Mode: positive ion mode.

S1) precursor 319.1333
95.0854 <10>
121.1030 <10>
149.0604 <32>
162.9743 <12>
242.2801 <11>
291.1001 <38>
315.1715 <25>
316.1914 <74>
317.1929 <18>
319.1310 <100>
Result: The ion is C19H20NaO3+. Another ion of the same compound would help confirm this. Retention time: 11.8 min.

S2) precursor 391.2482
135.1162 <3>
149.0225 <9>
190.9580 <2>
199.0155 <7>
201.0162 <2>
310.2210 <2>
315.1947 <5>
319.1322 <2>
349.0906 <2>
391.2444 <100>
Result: Ion formula probably C21H36NaO5+. A better scan would help confirm this. Retention time: 11.8 min.

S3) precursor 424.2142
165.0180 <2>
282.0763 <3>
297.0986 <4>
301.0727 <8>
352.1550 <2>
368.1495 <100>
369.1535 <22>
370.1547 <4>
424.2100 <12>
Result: Likely formula C25H29NO5 ([M+H]+, ion C25H30NO5+). (p = 0.75). Retention time: 11.9 min.
Fragment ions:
- 368.1495: C21H22NO5+
- 424.2100: precursor

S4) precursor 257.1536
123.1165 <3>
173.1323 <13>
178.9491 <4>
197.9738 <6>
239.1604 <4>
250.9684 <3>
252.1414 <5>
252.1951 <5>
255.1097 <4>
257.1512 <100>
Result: By mass alone: 173.1323 C13H17+, 123.1165 C9H15+. Retention time: 11.9 min.

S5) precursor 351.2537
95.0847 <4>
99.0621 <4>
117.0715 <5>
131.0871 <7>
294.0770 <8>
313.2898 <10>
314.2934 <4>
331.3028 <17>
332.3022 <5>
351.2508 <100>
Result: No confident match or formula. Retention time: 12.0 min.

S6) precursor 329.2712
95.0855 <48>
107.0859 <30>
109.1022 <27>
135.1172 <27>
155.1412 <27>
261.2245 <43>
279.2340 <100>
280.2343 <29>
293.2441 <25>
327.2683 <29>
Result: Ion formula probably C19H37O4+. Retention time: 12.0 min.

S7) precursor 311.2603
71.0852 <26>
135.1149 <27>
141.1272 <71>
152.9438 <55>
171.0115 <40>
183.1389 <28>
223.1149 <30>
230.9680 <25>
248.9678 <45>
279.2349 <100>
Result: Ion formula probably C19H35O3+. Some main peaks are unassigned, so the spectrum may be mixed. Retention time: 12.0 min.

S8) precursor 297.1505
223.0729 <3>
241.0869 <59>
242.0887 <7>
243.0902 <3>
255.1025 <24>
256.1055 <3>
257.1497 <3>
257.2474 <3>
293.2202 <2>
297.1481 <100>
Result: Ion formula probably C19H21O3+. A better scan would help confirm this. (p = 0.77). Retention time: 12.0 min.
Fragment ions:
- 241.0869: C15H13O3+
- 255.1025: C16H15O3+

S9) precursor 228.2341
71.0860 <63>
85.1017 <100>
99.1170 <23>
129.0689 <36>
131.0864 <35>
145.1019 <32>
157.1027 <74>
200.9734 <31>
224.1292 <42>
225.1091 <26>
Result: Ion formula probably C14H30NO+. Some main peaks are unassigned, so the spectrum may be mixed. Retention time: 12.1 min.

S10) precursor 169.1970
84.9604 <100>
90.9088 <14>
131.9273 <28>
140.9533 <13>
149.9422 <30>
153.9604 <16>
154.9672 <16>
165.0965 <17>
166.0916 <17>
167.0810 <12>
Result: Not annotated. Retention time: 12.2 min.

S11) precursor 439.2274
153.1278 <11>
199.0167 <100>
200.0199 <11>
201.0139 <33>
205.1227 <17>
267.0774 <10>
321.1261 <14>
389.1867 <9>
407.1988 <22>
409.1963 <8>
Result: [M+H]+ of C24H35ClO5, probably COC(C)(C)C(O)CCC(C)=CCCC(C)=CCc1c(O)c(Cl)c(C)c(C=O)c1O. Class: Prenol lipids. (p = 0.78). Retention time: 12.2 min.
Possible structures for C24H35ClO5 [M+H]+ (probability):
- 0.78 COC(C)(C)C(O)CCC(C)=CCCC(C)=CCc1c(O)c(Cl)c(C)c(C=O)c1O
- 0.22 none of these
Fragment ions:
- 153.1278: C10H17O+
- 199.0167: C9H8ClO3+ (piece *Cc1c(O)c(Cl)c(C)c(C=O)c1O)
- 205.1227: C13H17O2+
- 267.0774: C14H16ClO3+ (piece *CCC(C)=CCc1c(O)c(Cl)c(C)c(C=O)c1O)
- 321.1261: C18H22ClO3+ (piece *CC(C)=CCCC(C)=CCc1c(O)c(Cl)c(C)c(C=O)c1O)
- 389.1867: C23H30ClO3+
- 407.1988: C23H32ClO4+

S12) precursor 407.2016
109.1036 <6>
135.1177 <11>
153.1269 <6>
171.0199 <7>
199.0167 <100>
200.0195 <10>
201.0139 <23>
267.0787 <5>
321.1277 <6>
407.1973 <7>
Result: Tentatively Ilicicolin C, CC(=CCc1c(O)c(Cl)c(C)c(C=O)c1O)CCC1(C)C(C)CCC(=O)C1C or a related isomer (C23H31ClO4, [M+H]+). A better scan would help confirm this. (p = 0.51). Retention time: 12.2 min.
Possible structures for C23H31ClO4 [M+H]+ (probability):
- 0.22 Ilicicolin C, CC(=CCc1c(O)c(Cl)c(C)c(C=O)c1O)CCC1(C)C(C)CCC(=O)C1C
- 0.11 C=C1CCC(O)C(C)(C)C1CCC(C)=CCc1c(O)c(Cl)c(C)c(C=O)c1O
- 0.04 LL-Z1272alpha epoxide, CC(=CCc1c(O)c(Cl)c(C)c(C=O)c1O)CCC=C(C)CCC1OC1(C)C
- 0.63 none of these
Fragment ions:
- 135.1177: C10H15+
- 153.1269: C10H17O+
- 199.0167: C9H8ClO3+
- 267.0787: C14H16ClO3+
- 407.1973: precursor

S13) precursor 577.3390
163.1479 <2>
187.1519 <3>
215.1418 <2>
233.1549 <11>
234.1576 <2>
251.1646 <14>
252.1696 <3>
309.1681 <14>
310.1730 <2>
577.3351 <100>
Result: By mass alone: 163.1479 C12H19+. Retention time: 12.3 min.

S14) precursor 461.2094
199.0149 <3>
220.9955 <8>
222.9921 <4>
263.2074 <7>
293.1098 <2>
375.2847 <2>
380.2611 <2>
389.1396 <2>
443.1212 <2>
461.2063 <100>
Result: The ion is C24H35ClNaO5+. A better scan would help confirm this. Retention time: 12.3 min.

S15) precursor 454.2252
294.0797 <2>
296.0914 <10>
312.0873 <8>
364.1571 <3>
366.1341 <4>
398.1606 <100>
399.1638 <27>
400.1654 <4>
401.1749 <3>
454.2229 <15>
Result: Ion formula probably C26H32NO6+. (p = 0.68). Retention time: 12.3 min.
Fragment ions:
- 296.0914: C17H14NO4+
- 312.0873: C17H14NO5+
- 366.1341: C21H20NO5+
- 398.1606: C22H24NO6+
- 454.2229: precursor

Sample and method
MS platform: Maxis II HD Bruker q-TOF
Material: NIH natural products library plate 15
Method: filtering window 10 Da
Title: Filtering window from 0.5 to 10 Da - NIH natural products plate 15
